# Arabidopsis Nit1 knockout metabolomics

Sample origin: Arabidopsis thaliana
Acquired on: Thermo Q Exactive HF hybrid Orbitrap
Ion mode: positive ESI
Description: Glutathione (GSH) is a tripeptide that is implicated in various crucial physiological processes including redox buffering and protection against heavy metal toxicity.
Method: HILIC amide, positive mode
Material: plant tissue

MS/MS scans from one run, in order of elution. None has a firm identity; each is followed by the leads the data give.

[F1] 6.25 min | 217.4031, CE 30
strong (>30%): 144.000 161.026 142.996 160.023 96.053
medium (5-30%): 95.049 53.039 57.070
Formula: undetermined. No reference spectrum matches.

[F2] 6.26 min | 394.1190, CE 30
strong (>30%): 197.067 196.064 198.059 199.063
Formula: undetermined. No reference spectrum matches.

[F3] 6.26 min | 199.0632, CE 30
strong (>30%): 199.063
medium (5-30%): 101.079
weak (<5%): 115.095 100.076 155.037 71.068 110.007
Best ion formula, uncertain: C6H13FNO3S+. The selected precursor is its M+1 isotope peak.

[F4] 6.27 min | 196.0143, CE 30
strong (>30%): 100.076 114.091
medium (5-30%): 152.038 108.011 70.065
Formula: undetermined. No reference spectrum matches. The spectrum may be mixed.

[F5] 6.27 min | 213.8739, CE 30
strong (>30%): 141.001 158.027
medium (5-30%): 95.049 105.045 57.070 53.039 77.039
Formula: undetermined. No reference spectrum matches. The spectrum may be mixed.

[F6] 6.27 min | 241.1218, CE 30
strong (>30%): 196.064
Ion formula C8H21N2O4S+; adduct and structure open. A better scan would help confirm this. Confidence 0.92.
Peak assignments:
196.064 = C6H14NO4S+ (loss of C2H7N)

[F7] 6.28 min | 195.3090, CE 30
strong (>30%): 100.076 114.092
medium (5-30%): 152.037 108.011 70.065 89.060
Formula: undetermined. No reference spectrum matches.

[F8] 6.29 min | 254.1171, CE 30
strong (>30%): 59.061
Best ion formula, uncertain: C8H20N3O4S+. A better scan would help confirm this. Confidence 0.79.
Peak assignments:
59.061 = C2H7N2+ (loss of C6H13NO4S)

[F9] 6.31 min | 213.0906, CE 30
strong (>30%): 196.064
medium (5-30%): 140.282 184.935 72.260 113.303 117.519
Ion formula C6H17N2O4S+; adduct and structure open. A better scan would help confirm this. Confidence 0.98.
Possible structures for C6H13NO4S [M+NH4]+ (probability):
MES, O=S(=O)(O)CCN1CCOCC1: 0.30
none of these: 0.70
Peak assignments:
196.064 = C6H14NO4S+ (loss of NH3)

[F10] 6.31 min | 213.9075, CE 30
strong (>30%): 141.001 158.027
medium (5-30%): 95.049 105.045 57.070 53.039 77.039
Formula: undetermined. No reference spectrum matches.

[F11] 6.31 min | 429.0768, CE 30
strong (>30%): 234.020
Best ion formula, uncertain: C12H26KN2O8S2+. Another ion of the same compound would help confirm this. Confidence 0.84.
Peak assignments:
234.020 = C6H13KNO4S+ (loss of C6H13NO4S)

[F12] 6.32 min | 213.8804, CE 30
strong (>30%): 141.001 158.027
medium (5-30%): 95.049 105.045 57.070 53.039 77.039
Formula: undetermined. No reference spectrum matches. The spectrum may be mixed.

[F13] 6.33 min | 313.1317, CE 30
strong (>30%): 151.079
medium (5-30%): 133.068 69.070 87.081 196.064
C12H25O7S+; most likely C12H24O7S as [M+H]+. No structure assigned. Confidence 0.76.
Possible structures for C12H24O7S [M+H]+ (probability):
C[S+]([O-])CCCCCOC1OC(CO)C(O)C(O)C1O (in silico): 0.14
none of these: 0.86
Peak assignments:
151.079 = C6H15O2S+ (loss of C6H10O5)
133.068 = C6H13OS+ (loss of C6H12O6)
87.081 = C5H11O+
69.070 = C5H9+

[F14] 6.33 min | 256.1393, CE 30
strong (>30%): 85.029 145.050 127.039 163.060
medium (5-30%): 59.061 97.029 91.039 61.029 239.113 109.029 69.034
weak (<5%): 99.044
Tentatively 2-Hydroxypropyl beta-D-glucopyranoside, CC(O)COC1OC(CO)C(O)C(O)C1O or a related isomer (C9H18O7, [M+NH4]+). Likely class: Organooxygen compounds. Confidence 0.54.
Possible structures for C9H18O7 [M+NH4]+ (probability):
2-Hydroxypropyl beta-D-glucopyranoside, CC(O)COC1OC(CO)C(O)C(O)C1O: 0.24
none of these: 0.76
Peak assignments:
239.113 = C9H19O7+ (loss of NH3)
163.060 = C6H11O5+ (loss of C3H11NO2)
145.050 = C6H9O4+ (loss of C3H13NO3)
127.039 = C6H7O3+ (loss of C3H15NO4)
109.029 = C6H5O2+ (loss of C3H17NO5)
99.044 = C5H7O2+ (loss of C4H15NO5)
97.029 = C5H5O2+ (loss of C4H17NO5)
91.039 = C3H7O3+ (loss of C6H15NO4)
85.029 = C4H5O2+ (loss of C5H17NO5)
69.034 = C4H5O+ (loss of C5H17NO6)
61.029 = C2H5O2+ (loss of C7H17NO5)

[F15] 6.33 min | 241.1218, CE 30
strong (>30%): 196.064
Ion formula C8H21N2O4S+; adduct and structure open. A better scan would help confirm this. Confidence 0.92.
Peak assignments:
196.064 = C6H14NO4S+ (loss of C2H7N)

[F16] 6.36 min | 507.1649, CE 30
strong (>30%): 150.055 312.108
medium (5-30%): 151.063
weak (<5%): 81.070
Tentative formulas, best first: C20H31N2O11S+, score 0.59. Assuming C20H31N2O11S+: fragment formulas: 312.108 C14H18NO7+, 150.055 C8H8NO2+, 81.070 C6H9+. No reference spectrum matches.

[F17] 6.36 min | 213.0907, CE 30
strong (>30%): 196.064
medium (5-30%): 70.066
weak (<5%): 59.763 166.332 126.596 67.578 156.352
Best ion formula, uncertain: C6H17N2O4S+. Confidence 0.68.
Possible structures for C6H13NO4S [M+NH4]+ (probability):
MES, O=S(=O)(O)CCN1CCOCC1: 0.16
none of these: 0.84
Peak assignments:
196.064 = C6H14NO4S+ (loss of NH3)
70.066 = C4H8N+ (loss of C2H9NO4S)

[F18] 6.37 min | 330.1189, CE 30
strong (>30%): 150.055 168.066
C14H20NO8+; most likely C14H19NO8 as [M+H]+. No structure assigned. Confidence 0.96.
Peak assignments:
168.066 = C8H10NO3+ (loss of C6H10O5)
150.055 = C8H8NO2+ (loss of C6H12O6)

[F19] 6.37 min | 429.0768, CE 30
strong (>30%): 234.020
Best ion formula, uncertain: C12H26KN2O8S2+. Another ion of the same compound would help confirm this. Confidence 0.84.
Peak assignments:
234.020 = C6H13KNO4S+ (loss of C6H13NO4S)

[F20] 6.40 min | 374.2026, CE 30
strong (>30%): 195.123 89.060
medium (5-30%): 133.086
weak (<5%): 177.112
Tentatively OCCOCCOCCOCCOC1OC(CO)C(O)C(O)C1O or a related isomer (C14H28O10, [M+NH4]+). Likely class: Organooxygen compounds. Confidence 0.69.
Possible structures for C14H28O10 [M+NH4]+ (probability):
OCCOCCOCCOCCOC1OC(CO)C(O)C(O)C1O: 0.69
none of these: 0.31
Peak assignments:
195.123 = C8H19O5+ (loss of C6H13NO5)
177.112 = C8H17O4+ (loss of C6H15NO6)
133.086 = C6H13O3+
89.060 = C4H9O2+

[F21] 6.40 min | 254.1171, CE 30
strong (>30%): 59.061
Best ion formula, uncertain: C8H20N3O4S+. A better scan would help confirm this. Confidence 0.79.
Peak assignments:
59.061 = C2H7N2+ (loss of C6H13NO4S)

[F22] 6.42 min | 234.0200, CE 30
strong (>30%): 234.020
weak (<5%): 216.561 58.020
Best ion formula, uncertain: C6H13KNO4S+. Another ion of the same compound would help confirm this.

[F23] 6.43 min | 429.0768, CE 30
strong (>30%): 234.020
Best ion formula, uncertain: C12H26KN2O8S2+. Another ion of the same compound would help confirm this. Confidence 0.84.
Peak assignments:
234.020 = C6H13KNO4S+ (loss of C6H13NO4S)

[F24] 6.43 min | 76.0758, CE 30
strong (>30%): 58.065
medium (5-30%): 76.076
[M+H]+ of C3H9NO, probably 1-Amino-2-propanol, CC(O)CN. Likely class: Organonitrogen compounds. Confidence 0.73.
Possible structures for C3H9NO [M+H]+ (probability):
1-Amino-2-propanol, CC(O)CN: 0.73
3-Amino-1-propanol, NCCCO: 0.08
Alaninol, CC(N)CO: 0.06
none of these: 0.13
Peak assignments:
76.076 = precursor
58.065 = C3H8N+ (loss of H2O)

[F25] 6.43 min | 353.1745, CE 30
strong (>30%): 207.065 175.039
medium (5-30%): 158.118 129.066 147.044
Low-mass fragments fit 158.118 C8H16NO2+, 129.066 C5H9N2O2+. Tentative formulas, best first: C14H29N2O6S+, score 0.26. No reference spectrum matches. The spectrum may be mixed.
